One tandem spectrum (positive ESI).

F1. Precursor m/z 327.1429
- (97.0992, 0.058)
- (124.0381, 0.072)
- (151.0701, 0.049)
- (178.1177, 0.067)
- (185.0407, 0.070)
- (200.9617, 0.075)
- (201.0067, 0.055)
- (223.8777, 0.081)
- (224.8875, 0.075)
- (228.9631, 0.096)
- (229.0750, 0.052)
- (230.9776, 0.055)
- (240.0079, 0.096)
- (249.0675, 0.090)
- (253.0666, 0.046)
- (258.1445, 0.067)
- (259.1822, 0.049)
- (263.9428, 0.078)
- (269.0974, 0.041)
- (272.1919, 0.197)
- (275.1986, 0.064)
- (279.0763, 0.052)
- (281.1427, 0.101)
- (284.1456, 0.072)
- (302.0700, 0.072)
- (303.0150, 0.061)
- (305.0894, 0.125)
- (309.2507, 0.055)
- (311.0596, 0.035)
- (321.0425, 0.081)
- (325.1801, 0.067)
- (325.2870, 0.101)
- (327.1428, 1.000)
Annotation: Best ion formula, uncertain: C14H24NaO7+. Another ion of the same compound would help confirm this. RT 178 s.

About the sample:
Sample origin: Mus musculus
Mass spectrometer: Bruker impact HD (Q-TOF)
Preparation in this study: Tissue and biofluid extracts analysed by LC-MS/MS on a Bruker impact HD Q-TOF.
This injection: time: embryonic day 17.5; treatment: saline (vehicle control)
Study: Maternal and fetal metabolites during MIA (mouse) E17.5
